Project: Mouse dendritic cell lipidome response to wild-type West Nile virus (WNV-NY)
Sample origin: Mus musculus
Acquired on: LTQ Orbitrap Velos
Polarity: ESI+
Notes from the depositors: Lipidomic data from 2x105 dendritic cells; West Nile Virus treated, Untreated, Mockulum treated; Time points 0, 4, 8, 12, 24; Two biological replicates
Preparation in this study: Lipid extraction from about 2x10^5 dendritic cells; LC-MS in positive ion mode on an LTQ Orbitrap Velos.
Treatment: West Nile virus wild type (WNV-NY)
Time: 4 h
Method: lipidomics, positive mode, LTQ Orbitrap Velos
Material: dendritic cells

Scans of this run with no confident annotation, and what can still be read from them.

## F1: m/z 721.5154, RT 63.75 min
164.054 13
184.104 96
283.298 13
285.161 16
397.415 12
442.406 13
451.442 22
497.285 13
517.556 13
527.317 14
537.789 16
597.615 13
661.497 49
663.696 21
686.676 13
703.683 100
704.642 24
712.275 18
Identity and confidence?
Neutral losses: C2H4O2 to 661.497.

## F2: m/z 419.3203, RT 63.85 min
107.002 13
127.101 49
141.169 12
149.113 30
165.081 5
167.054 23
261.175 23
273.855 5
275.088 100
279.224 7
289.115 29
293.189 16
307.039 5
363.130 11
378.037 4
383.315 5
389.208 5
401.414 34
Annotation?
Best ion formula, uncertain: C26H43O4+. A better scan would help confirm this. Some main peaks are unassigned, so the spectrum may be mixed.

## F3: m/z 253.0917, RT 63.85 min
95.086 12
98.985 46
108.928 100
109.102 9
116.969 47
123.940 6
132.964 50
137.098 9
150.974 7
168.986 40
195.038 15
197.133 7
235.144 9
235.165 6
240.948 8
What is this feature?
Small ions: 137.098 C9H13O+, 95.086 C7H11+.

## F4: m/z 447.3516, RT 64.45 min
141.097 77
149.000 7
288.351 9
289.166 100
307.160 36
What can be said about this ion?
Best ion formula, uncertain: C28H47O4+. Some main peaks are unassigned, so the spectrum may be mixed.

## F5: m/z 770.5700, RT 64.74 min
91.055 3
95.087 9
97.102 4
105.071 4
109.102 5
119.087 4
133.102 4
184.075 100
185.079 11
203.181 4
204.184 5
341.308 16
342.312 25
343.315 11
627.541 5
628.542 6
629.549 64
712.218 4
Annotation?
Neutral losses: C2H8NO4P to 629.549. Small ions: 95.087 C7H11+.

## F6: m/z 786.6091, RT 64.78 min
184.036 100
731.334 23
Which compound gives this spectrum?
Best ion formula, uncertain: C44H85NO8P+.

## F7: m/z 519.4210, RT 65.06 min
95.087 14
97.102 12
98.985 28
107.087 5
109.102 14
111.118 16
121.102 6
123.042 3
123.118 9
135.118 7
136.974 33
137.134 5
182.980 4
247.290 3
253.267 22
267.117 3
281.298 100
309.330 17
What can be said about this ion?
Small ions: 135.118 C10H15+, 123.118 C9H15+, 121.102 C9H13+, 111.118 C8H15+, 109.102 C8H13+, 97.102 C7H13+, 95.087 C7H11+.

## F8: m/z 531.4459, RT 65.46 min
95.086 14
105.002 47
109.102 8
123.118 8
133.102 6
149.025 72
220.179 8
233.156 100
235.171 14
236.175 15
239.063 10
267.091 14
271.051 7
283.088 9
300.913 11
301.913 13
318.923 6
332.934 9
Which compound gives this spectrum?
Small ions: 133.102 C10H13+, 123.118 C9H15+, 109.102 C8H13+, 95.086 C7H11+.

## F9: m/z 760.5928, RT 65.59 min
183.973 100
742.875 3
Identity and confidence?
Best ion formula, uncertain: C42H83NO8P+. A better scan would help confirm this. Some main peaks are unassigned, so the spectrum may be mixed.

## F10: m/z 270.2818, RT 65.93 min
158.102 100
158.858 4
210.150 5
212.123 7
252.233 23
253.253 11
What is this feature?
Best ion formula, uncertain: C17H36NO+. Some main peaks are unassigned, so the spectrum may be mixed.

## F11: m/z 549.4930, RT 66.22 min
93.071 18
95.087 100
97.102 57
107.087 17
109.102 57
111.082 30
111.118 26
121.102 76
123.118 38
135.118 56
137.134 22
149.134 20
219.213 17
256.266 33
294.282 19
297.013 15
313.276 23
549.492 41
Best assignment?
Likely formula C35H66O5 ([M+H-H2O]+, ion C35H65O4+). Estimated probability 0.90.
Fragment ions: 549.492 C35H65O4+ precursor; 313.276 C19H37O3+; 219.213 C16H27+; 149.134 C11H17+; 137.134 C10H17+; 135.118 C10H15+; 123.118 C9H15+; 121.102 C9H13+; 111.118 C8H15+; 111.082 C7H11O+; 109.102 C8H13+; 107.087 C8H11+; 97.102 C7H13+; 95.087 C7H11+; 93.071 C7H9+

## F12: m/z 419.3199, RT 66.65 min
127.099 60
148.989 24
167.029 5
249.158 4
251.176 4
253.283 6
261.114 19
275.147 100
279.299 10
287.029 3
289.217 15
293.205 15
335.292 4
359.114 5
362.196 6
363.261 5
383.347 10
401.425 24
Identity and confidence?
Best ion formula, uncertain: C26H43O4+. A better scan would help confirm this. Some main peaks are unassigned, so the spectrum may be mixed.

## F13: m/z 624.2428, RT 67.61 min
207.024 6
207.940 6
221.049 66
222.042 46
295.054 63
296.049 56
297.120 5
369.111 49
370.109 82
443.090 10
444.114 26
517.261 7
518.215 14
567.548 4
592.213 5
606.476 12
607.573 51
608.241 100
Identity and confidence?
Reads as siloxane background ion. A better scan would help confirm this. Estimated probability 0.93.

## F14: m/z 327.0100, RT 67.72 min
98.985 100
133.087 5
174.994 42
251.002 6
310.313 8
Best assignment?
Best ion formula, uncertain: C9H19Cl3O4P+. Estimated probability 0.88.
Chance of each structure for C9H18Cl3O4P [M+H]+: Tris(1-chloro-2-propyl)phosphate, CC(CCl)OP(=O)(OC(C)CCl)OC(C)CCl, p=0.30; Tris(2-chloropropyl) phosphate, CC(Cl)COP(=O)(OCC(C)Cl)OCC(C)Cl, p=0.04; none of these, p=0.66

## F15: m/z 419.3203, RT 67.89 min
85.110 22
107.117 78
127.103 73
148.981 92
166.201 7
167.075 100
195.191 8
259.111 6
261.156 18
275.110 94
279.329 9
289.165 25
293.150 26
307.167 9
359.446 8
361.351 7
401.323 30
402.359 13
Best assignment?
Best ion formula, uncertain: C26H43O4+. A better scan would help confirm this. Some main peaks are unassigned, so the spectrum may be mixed.
